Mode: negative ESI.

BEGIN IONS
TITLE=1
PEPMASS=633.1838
633.1853 100 C30H33O15- (precursor)
615.2083 24
603.2111 21
395.1135 25 C22H19O7-
380.0913 14 C21H16O7-•
353.1030 33 C20H17O6-
338.0795 14 C19H14O6-•
323.0920 30 C19H15O5-
197.0455 90 C9H9O5-
193.0505 34 C10H9O4-
179.0350 76 C9H7O4-
135.0451 38 C8H7O2-
123.0451 27 C7H7O2-
72.9930 89 C2HO3-
END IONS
Best ion formula, uncertain: C30H33O15-. Energy setting: 27.5.

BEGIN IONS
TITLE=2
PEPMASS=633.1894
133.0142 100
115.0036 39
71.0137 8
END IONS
Candidate ion formulas, none certain: C23H37O20-, score 0.82. If C23H37O20-: fragment formulas: 133.0142 C4H5O5-, 115.0036 C4H3O4-, 71.0137 C3H3O2-. Energy setting: 27.5.

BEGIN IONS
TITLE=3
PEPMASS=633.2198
633.2167 100 C31H37O14- (precursor)
615.2087 53 C31H35O13- (loss of H2O)
603.2076 25 C30H35O13- (loss of CH2O)
395.1140 34 C22H19O7-
383.1151 15 C21H19O7-
380.0891 16 C21H16O7-•
353.1038 42 C20H17O6-
341.1034 11 C19H17O6-
338.0797 16 C19H14O6-•
323.0920 44 C19H15O5-
308.0708 20
279.1030 11 C18H15O3-
71.0138 14 C3H3O2-
59.0137 13 C2H3O2-
END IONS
Best ion formula, uncertain: C31H37O14-. Energy setting: 27.5.

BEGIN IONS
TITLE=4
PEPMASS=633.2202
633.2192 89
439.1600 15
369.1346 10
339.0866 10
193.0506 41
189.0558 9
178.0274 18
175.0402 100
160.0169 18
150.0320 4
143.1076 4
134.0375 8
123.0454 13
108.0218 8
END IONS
Candidate ion formulas, none certain: C31H37O14-, score 0.59. Top candidate: [M-H]- of C31H38O14. If C31H37O14-: fragments: 439.1600 C21H27O10-, 369.1346 C21H21O6-, 339.0866 C19H15O6-, 193.0506 C10H9O4-, 189.0558 C11H9O3-, 175.0402 C10H7O3-, 123.0454 C7H7O2-. Energy setting: 27.5.

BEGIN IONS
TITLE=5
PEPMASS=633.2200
535.1830 22 C26H31O12- (loss of C5H6O2)
373.1297 100 C20H21O7-
355.1195 31 C20H19O6-
340.0955 11 C19H16O6-•
311.1290 12 C19H19O4-
296.1056 14 C18H16O4-•
231.0663 18 C13H11O4-
219.0670 9 C12H11O4-
217.0508 37 C12H9O4-
173.0608 15 C11H9O2-
160.0530 18 C10H8O2-•
123.0452 10 C7H7O2-
109.0296 8 C6H5O2-
96.9602 8
END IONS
Best ion formula, uncertain: C31H37O14-. Energy setting: 27.5.

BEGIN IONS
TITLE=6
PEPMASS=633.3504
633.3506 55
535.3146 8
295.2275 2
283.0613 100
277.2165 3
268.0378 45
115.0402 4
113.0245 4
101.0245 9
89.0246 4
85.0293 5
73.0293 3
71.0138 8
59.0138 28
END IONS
By mass alone: 101.0245 C4H5O3-, 71.0138 C3H3O2-, 59.0138 C2H3O2-. Energy setting: 27.5.

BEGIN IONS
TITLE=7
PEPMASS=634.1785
283.0614 100 C16H11O5-
268.0378 19 C15H8O5-•
END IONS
Best ion formula, uncertain: C29H32NO15-. Energy setting: 27.5.

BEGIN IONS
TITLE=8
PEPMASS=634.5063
627.6523 3
574.4858 100 C36H64NO4- (loss of C2H4O2)
332.2585 4 C21H34NO2-
318.2445 10 C20H32NO2-
302.2486 5 C20H32NO-
277.2173 11 C18H29O2-
265.2173 5 C17H29O2-
98.0372 5
86.0247 6 C3H4NO2-
73.0294 4 C3H5O2-
70.0061 2
59.0138 3
57.9757 21
END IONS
Ion C38H68NO6-, likely [M+CH3COO]- of C36H65NO4; structure open. Energy setting: 27.5.

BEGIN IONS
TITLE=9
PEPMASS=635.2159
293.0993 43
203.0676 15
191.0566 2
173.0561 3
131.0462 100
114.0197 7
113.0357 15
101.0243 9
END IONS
By mass alone: 114.0197 C4H4NO3-, 113.0357 C4H5N2O2-, 101.0243 C4H5O3-. Energy setting: 27.5.

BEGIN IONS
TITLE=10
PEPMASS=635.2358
71.0137 3
59.0138 100 C2H3O2-
END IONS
Best ion formula, uncertain: C31H39O14-. Energy setting: 27.5.

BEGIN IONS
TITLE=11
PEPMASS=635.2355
537.1963 5 C26H33O12- (loss of C5H6O2)
375.1453 38 C20H23O7-
357.1344 2
345.1338 4
327.1244 16 C19H19O5-
209.0818 3
191.0715 100 C11H11O3-
190.0637 6
176.0479 15 C10H8O3-•
175.0401 4
END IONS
Best ion formula, uncertain: C31H39O14-. Energy setting: 27.5.

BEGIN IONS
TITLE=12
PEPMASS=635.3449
635.3440 17 C34H51O11- (precursor)
591.3544 42 C33H51O9- (loss of CO2)
429.3012 100 C27H41O4-
428.2935 41 C27H40O4-•
411.2914 28 C27H39O3-
360.2308 29 C22H32O4-•
358.2155 9
341.2487 34 C23H33O2-
285.1857 13 C19H25O2-
273.1869 6 C18H25O2-
271.1710 14 C18H23O2-
270.1624 8
258.1627 16 C17H22O2-•
256.1475 17 C17H20O2-•
END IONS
Ion C34H51O11-, likely [M-H]- of C34H52O11; structure open. Energy setting: 27.5.

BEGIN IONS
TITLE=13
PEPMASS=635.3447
635.3449 100 C34H51O11- (precursor)
566.2726 12 C29H42O11-•
522.2843 48 C28H42O9-•
342.2190 4
215.1081 4 C14H15O2-
203.1077 23 C13H15O2-
160.0535 4
152.9957 3
113.0241 3 C5H5O3-
101.0244 12 C4H5O3-
89.0244 4 C3H5O3-
78.9590 9
71.0140 8 C3H3O2-
59.0138 17 C2H3O2-
END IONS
Best ion formula, uncertain: C34H51O11-. Energy setting: 27.5.

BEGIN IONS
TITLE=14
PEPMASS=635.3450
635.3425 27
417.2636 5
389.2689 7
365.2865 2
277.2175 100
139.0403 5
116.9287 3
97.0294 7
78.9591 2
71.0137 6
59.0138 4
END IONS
Candidate ion formulas, none certain: C34H51O11-, score 0.52. If C34H51O11-: assigned ions: 417.2636 C25H37O5-, 389.2689 C24H37O4-, 277.2175 C18H29O2-, 139.0403 C7H7O3-, 97.0294 C5H5O2-, 71.0137 C3H3O2-, 59.0138 C2H3O2-. Energy setting: 27.5.

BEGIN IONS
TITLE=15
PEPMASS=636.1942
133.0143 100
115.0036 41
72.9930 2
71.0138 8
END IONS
Candidate ion formulas, none certain: C29H34NO15-, score 0.87. Top candidate: [M-H]- of C29H35NO15. If C29H34NO15-: fragments: 133.0143 C4H5O5-, 115.0036 C4H3O4-, 71.0138 C3H3O2-. Energy setting: 27.5.

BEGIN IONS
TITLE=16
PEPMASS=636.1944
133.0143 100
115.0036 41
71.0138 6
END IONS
Candidate ion formulas, none certain: C29H34NO15-, score 0.59. Top candidate: [M-H]- of C29H35NO15. If C29H34NO15-: fragments: 133.0143 C4H5O5-, 115.0036 C4H3O4-, 71.0138 C3H3O2-. Energy setting: 27.5.

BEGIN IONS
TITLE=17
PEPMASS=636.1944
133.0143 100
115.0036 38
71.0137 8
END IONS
Candidate ion formulas, none certain: C29H34NO15-, score 0.71. Top candidate: [M-H]- of C29H35NO15. If C29H34NO15-: fragments: 133.0143 C4H5O5-, 115.0036 C4H3O4-, 71.0137 C3H3O2-. Energy setting: 27.5.

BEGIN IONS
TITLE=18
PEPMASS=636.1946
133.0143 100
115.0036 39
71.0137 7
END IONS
Candidate ion formulas, none certain: C29H34NO15-, score 0.63. Top candidate: [M-H]- of C29H35NO15. If C29H34NO15-: peaks explained: 133.0143 C4H5O5-, 115.0036 C4H3O4-, 71.0137 C3H3O2-. Energy setting: 27.5.

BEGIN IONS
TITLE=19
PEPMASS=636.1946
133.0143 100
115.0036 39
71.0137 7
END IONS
Candidate ion formulas, none certain: C29H34NO15-, score 0.63. Top candidate: [M-H]- of C29H35NO15. If C29H34NO15-: fragments: 133.0143 C4H5O5-, 115.0036 C4H3O4-, 71.0137 C3H3O2-. Energy setting: 27.5.

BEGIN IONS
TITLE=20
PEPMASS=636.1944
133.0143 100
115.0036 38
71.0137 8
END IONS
Candidate ion formulas, none certain: C29H34NO15-, score 0.71. Top candidate: [M-H]- of C29H35NO15. If C29H34NO15-: fragments: 133.0143 C4H5O5-, 115.0036 C4H3O4-, 71.0137 C3H3O2-. Energy setting: 27.5.

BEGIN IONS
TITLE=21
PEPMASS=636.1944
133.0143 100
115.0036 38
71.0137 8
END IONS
Candidate ion formulas, none certain: C29H34NO15-, score 0.71. Top candidate: [M-H]- of C29H35NO15. If C29H34NO15-: peaks explained: 133.0143 C4H5O5-, 115.0036 C4H3O4-, 71.0137 C3H3O2-. Energy setting: 27.5.

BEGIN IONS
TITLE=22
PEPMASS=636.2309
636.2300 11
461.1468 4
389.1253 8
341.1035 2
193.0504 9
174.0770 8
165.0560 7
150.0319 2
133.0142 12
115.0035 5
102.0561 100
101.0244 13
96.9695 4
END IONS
Candidate ion formulas, none certain: C30H38NO14-, score 0.62. Top candidate: [M-H]- of C30H39NO14. If C30H38NO14-: fragments: 461.1468 C23H25O10-, 389.1253 C20H21O8-, 193.0504 C10H9O4-, 174.0770 C7H12NO4-, 165.0560 C9H9O3-, 133.0142 C4H5O5-, 115.0035 C4H3O4-, 102.0561 C4H8NO2-, 101.0244 C4H5O3-. Energy setting: 27.5.

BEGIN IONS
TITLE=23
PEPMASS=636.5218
576.4990 100 C36H66NO4- (loss of C2H4O2)
322.2763 6 C20H36NO2-
320.2601 11 C20H34NO2-
279.2311 10
252.8382 5
228.0228 6
171.8358 4
114.9819 4
98.0374 9
86.0249 5 C3H4NO2-
57.9757 35
END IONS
Tentatively the lipid Cer 36:3;O3 (C36H67NO4, [M+CH3COO]-). Energy setting: 27.5.

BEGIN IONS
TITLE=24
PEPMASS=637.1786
337.0935 49 C16H17O8-
191.0567 8 C7H11O6-
173.0456 3
163.0402 100 C9H7O3-
155.0350 3
137.0243 8 C7H5O3-
119.0502 31 C8H7O-
END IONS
Ion C29H33O16-, likely [M-H]- of C29H34O16; structure open. Energy setting: 27.5.

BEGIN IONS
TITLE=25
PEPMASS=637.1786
437.1459 75 C21H25O10-
199.0250 63 C8H7O6-
195.0666 7 C10H11O4-
181.0508 49 C9H9O4-
166.0273 22 C8H6O4-•
165.0556 26 C9H9O3-
155.0350 63 C7H7O4-
150.0327 10 C8H6O3-•
137.0243 7 C7H5O3-
127.0401 100 C6H7O3-
111.0451 50 C6H7O2-
96.9601 10
81.0345 6 C5H5O-
59.0138 12 C2H3O2-
END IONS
Best ion formula, uncertain: C29H33O16-. Energy setting: 27.5.

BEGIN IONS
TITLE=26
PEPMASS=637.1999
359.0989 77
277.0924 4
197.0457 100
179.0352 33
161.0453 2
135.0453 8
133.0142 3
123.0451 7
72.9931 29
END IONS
Candidate ion formulas, none certain: C26H37O18-, score 0.74. Top candidate: [M-H]- of C26H38O18. If C26H37O18-: peaks explained: 359.0989 C15H19O10-, 277.0924 C11H17O8-, 197.0457 C9H9O5-, 179.0352 C9H7O4-, 135.0453 C8H7O2-, 123.0451 C7H7O2-, 72.9931 C2HO3-. Energy setting: 27.5.

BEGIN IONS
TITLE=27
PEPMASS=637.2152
637.2120 100 C30H37O15- (precursor)
339.1241 15 C20H19O5-
324.1006 14 C19H16O5-•
136.9913 11
135.9835 21
119.0349 11 C4H7O4-
113.0244 21 C5H5O3-
101.0245 26 C4H5O3-
89.0244 48 C3H5O3-
87.0087 51 C3H3O3-
85.0294 10 C4H5O2-
74.9909 12
71.0138 49 C3H3O2-
59.0138 49 C2H3O2-
END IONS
Best ion formula, uncertain: C30H37O15-. Energy setting: 27.5.

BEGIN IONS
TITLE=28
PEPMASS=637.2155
577.1929 48 C28H33O13- (loss of C2H4O2)
269.0821 100 C16H13O4-
225.0919 4
END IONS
Best ion formula, uncertain: C30H37O15-. Energy setting: 27.5.

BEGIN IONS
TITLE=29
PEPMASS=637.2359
577.2144 100 C25H37O15- (loss of C2H4O2)
415.1624 21 C19H27O10-
179.0713 83 C10H11O3-
164.0477 11 C9H8O3-•
133.0144 31 C4H5O5-
119.0347 7 C4H7O4-
116.9286 7
115.0036 9 C4H3O4-
113.0243 10 C5H5O3-
101.0242 14 C4H5O3-
89.0243 25 C3H5O3-
85.0294 7 C4H5O2-
71.0138 22 C3H3O2-
59.0138 27 C2H3O2-
END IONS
Best ion formula, uncertain: C27H41O17-. Energy setting: 27.5.

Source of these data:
Source given for the study: Coptis chinensis
MS platform: Q Exactive
Dataset: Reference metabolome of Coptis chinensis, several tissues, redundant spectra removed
